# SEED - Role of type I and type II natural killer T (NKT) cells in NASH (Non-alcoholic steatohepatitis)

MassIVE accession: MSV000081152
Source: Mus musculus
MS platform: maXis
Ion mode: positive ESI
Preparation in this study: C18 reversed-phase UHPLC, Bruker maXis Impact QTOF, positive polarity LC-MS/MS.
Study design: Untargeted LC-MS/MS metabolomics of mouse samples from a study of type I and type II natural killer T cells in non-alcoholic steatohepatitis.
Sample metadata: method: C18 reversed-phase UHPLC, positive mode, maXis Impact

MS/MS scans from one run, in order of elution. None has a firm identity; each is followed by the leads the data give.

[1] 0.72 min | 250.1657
84.079 : 4
95.058 : 4
98.975 : 4
99.044 : 5 [C5H7O2+]
100.111 : 7
119.037 : 7
127.041 : 5 [C6H7O3+]
130.123 : 9 [C7H16NO+]
136.064 : 71
137.047 : 8
144.045 : 4
144.066 : 6
149.071 : 5
150.053 : 4
158.082 : 8
161.069 : 6
166.123 : 4
170.117 : 8
172.133 : 7
176.092 : 22 [C7H14NO4+ (loss of C4H10O)]
177.100 : 5
186.078 : 4
193.062 : 4
198.931 : 6
214.143 : 16
232.155 : 100 [C11H22NO4+ (loss of H2O)]
233.156 : 8
234.953 : 24
Annotation: Tentative composition C11H24NO5+.
Structure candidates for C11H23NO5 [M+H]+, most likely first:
- 0.40 3,4,5,6-tetrahydroxy-2-(pentylamino)hexanal, CCCCCNC(C=O)C(O)C(O)C(O)CO
- 0.60 something else

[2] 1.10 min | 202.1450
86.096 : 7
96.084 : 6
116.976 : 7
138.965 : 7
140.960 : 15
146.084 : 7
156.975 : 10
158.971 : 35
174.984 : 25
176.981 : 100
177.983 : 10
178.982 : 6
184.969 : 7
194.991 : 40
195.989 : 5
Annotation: Tentative composition C10H20NO3+. Another ion of the same compound would help confirm this. Some main peaks are unassigned, so the spectrum may be mixed.

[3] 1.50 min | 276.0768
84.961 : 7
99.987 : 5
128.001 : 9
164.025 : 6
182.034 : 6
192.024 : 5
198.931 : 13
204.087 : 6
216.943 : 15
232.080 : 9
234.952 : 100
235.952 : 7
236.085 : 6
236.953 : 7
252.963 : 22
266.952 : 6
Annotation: Likely metal adduct ion.

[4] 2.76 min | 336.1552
84.080 : 18
110.071 : 14 [C5H8N3+]
116.071 : 9 [C5H10NO2+]
120.080 : 17
129.102 : 11 [C6H13N2O+]
136.073 : 11
146.064 : 9
148.091 : 10
160.088 : 12 [C9H10N3+]
202.133 : 14
212.118 : 9
220.107 : 10
228.113 : 8 [C13H14N3O+]
230.131 : 18 [C15H18O2+•]
240.113 : 15 [C14H14N3O+ (loss of C2H8O4)]
246.126 : 74 [C13H16N3O2+ (loss of C3H6O3)]
247.133 : 10 [C15H19O3+ (loss of CH3N3O2)]
254.127 : 7
258.124 : 93 [C14H16N3O2+ (loss of C2H6O3)]
259.131 : 14 [C11H19N2O5+ (loss of C5H3N)]
272.139 : 18 [C15H18N3O2+ (loss of CH2O2 + H2O)]
276.136 : 100 [C14H18N3O3+ (loss of C2H4O2)]
288.134 : 9 [C15H18N3O3+ (loss of CH4O2)]
300.135 : 22 [C16H18N3O3+ (loss of 2 H2O)]
306.148 : 8 [C15H20N3O4+ (loss of CH2O)]
312.938 : 8
318.145 : 25 [C16H20N3O4+ (loss of H2O)]
336.150 : 8
Annotation: Ion C16H22N3O5+, likely [M+H]+ of C16H21N3O5; structure open.

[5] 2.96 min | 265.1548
70.066 : 5 [C4H8N+]
72.081 : 13 [C4H10N+]
100.077 : 2
103.054 : 13 [C8H7+]
104.053 : 2
116.071 : 16 [C5H10NO2+]
120.081 : 100 [C8H10N+]
121.083 : 11
146.059 : 2
166.088 : 8
175.086 : 3
177.060 : 4
221.055 : 2
234.951 : 2
Annotation: Ion C14H21N2O3+, likely [M+H]+ of C14H20N2O3; structure open. Likely class: Carboxylic acids and derivatives.
Structure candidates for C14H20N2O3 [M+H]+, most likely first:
- 0.10 Valylphenylalanine, CC(C)C(N)C(=O)NC(Cc1ccccc1)C(=O)O
- 0.90 something else

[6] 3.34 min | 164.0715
84.961 : 10
89.040 : 6 [C7H5+ (loss of C2H5NO2)]
91.055 : 28 [C7H7+ (loss of C2H3NO2)]
92.054 : 4
94.065 : 29 [C6H8N+ (loss of C3H2O2)]
104.050 : 19 [C7H6N+ (loss of C2H4O2)]
105.044 : 9
110.059 : 4
112.027 : 8
116.049 : 7
117.058 : 9 [C8H7N+•]
118.065 : 35 [C8H8N+ (loss of CH2O2)]
119.049 : 13 [C8H7O+ (loss of CH3NO)]
121.049 : 4
122.060 : 66
123.061 : 4
128.050 : 9 [C9H6N+ (loss of 2 H2O)]
134.059 : 7
135.067 : 5
136.075 : 6 [C8H10NO+ (loss of CO)]
142.987 : 5
146.061 : 27 [C9H8NO+ (loss of H2O)]
162.056 : 5
164.071 : 100 [C9H10NO2+ precursor]
Annotation: Ion C9H10NO2+, likely [M+H]+ of C9H9NO2; structure open.
Structure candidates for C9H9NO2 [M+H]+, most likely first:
- 0.25 O=C1CCc2cccc(O)c2N1
- 0.11 5-hydroxy-3,4-dihydro-2(1h)-quinolinone, O=C1CCc2c(O)cccc2N1
- 0.06 O=C1CCc2cc(O)ccc2N1
- 0.58 something else

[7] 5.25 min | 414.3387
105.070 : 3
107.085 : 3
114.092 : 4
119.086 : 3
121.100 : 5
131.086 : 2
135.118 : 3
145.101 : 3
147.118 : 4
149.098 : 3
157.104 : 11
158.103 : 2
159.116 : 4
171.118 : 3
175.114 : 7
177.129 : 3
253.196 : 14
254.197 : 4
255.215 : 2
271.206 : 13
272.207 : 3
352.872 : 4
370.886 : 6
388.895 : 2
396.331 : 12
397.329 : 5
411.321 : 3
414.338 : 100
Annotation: Small ions: 171.118 C13H15+, 149.098 C10H13O+, 147.118 C11H15+, 145.101 C11H13+, 135.118 C10H15+, 131.086 C10H11+, 119.086 C9H11+, 105.070 C8H9+.

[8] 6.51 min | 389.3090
93.070 : 22 [C7H9+]
95.086 : 17 [C7H11+]
107.087 : 35 [C8H11+]
109.101 : 21 [C8H13+]
119.086 : 28 [C9H11+]
121.101 : 32 [C9H13+]
133.103 : 39
135.118 : 53 [C10H15+]
145.102 : 19 [C11H13+]
147.119 : 42
149.134 : 38 [C11H17+]
151.114 : 17
159.120 : 20
161.134 : 100
163.150 : 24
175.149 : 36 [C13H19+]
177.130 : 18
187.150 : 20 [C14H19+]
189.168 : 19
201.165 : 17 [C15H21+]
203.144 : 15 [C14H19O+]
203.183 : 22
209.156 : 16
215.182 : 35 [C16H23+]
235.170 : 33 [C15H23O2+]
243.214 : 15
371.296 : 76 [C25H39O2+ (loss of H2O)]
372.299 : 29
Annotation: The ion is C25H41O3+. Likely class: Steroids and steroid derivatives.
Structure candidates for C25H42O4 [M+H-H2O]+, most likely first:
- 0.23 Methyl Deoxycholate, COC(=O)CCC(C)C1CCC2C3CCC4CC(O)CCC4(C)C3CC(O)C12C
- 0.03 COC1CCC2(C)C(CCC3C2CC(O)C2(C)C(C(C)CCC(=O)O)CCC32)C1
- 0.74 something else

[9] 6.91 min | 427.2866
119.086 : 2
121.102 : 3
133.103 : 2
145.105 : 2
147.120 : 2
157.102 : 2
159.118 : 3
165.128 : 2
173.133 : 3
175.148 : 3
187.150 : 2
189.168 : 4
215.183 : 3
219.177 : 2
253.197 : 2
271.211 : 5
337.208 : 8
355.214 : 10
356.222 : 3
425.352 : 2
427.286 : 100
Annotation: Tentative composition C27H39O4+.

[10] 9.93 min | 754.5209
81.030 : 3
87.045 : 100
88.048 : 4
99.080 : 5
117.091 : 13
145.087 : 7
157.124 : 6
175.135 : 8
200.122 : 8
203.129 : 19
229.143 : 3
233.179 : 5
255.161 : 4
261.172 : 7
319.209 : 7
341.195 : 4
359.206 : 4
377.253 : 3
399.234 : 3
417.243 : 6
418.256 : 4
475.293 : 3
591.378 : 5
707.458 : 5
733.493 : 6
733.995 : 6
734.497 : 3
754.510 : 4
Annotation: Small ions: 157.124 C9H17O2+, 145.087 C7H13O3+, 87.045 C4H7O2+.

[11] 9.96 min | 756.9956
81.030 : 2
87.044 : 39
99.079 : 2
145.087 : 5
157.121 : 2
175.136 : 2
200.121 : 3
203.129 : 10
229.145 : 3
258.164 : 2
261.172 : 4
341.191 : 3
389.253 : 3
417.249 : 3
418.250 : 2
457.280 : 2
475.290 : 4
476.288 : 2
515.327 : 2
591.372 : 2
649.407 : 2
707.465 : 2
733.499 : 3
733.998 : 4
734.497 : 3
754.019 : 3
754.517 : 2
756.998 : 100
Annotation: Small ions: 145.087 C7H13O3+, 87.044 C4H7O2+.

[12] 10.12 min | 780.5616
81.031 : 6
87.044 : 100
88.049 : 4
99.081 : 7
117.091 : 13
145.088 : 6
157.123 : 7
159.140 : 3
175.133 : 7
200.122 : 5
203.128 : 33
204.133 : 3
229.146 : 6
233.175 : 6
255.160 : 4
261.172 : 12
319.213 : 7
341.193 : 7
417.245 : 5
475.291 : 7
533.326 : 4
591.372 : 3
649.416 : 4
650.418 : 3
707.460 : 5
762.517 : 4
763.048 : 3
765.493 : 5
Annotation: Small ions: 157.123 C9H17O2+, 99.081 C6H11O+, 87.044 C4H7O2+.

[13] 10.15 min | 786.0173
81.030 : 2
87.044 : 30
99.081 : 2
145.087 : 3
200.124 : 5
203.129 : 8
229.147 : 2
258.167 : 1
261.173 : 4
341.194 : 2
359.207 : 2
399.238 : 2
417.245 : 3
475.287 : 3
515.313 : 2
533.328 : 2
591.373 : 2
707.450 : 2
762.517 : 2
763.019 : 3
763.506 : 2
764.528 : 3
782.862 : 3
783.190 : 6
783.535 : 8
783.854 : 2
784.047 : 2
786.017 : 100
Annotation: Small ions: 145.087 C7H13O3+, 87.044 C4H7O2+.

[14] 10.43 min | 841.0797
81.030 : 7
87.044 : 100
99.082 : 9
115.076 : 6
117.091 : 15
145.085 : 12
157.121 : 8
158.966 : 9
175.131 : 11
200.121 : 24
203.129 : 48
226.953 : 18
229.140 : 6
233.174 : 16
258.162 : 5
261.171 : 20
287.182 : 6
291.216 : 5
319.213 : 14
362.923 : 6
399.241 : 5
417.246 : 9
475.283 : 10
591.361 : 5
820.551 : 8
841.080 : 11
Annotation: Small ions: 115.076 C6H11O2+, 87.044 C4H7O2+.

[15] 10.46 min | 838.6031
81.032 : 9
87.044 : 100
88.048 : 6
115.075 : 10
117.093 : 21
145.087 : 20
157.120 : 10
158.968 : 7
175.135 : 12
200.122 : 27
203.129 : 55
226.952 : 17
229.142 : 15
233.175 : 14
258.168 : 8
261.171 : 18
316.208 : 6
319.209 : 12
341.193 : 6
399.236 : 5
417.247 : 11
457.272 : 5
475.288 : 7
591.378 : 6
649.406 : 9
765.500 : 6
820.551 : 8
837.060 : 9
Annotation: Small ions: 145.087 C7H13O3+, 87.044 C4H7O2+.

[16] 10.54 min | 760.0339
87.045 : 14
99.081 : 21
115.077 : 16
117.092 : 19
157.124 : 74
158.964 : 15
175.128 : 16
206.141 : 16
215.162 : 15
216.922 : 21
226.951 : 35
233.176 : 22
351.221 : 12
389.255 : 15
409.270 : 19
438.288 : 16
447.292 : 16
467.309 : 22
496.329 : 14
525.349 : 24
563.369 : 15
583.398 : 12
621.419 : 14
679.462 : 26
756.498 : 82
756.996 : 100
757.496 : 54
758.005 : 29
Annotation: Small ions: 157.124 C9H17O2+, 117.092 C6H13O2+, 115.077 C6H11O2+, 87.045 C4H7O2+.

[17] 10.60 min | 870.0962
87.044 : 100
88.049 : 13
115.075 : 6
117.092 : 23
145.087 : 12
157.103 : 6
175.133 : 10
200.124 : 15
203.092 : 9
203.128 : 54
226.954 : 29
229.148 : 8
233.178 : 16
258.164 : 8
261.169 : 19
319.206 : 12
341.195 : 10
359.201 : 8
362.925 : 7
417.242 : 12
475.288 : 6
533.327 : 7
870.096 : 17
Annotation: Small ions: 157.103 C12H13+, 145.087 C7H13O3+, 117.092 C6H13O2+, 87.044 C4H7O2+.

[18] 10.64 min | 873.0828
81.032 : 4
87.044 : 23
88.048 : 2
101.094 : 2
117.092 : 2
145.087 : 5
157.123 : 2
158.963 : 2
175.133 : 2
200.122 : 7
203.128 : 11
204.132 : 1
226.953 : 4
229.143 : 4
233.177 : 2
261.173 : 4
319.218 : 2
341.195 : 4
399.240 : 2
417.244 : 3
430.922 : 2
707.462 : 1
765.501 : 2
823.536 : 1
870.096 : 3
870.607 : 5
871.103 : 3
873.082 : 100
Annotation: Small ions: 145.087 C7H13O3+, 87.044 C4H7O2+.

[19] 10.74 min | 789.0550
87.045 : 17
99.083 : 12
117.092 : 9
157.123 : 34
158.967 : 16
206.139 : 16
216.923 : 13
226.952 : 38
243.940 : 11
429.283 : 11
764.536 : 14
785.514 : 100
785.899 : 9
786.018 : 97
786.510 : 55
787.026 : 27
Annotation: Small ions: 157.123 C9H17O2+, 117.092 C6H13O2+, 87.045 C4H7O2+.
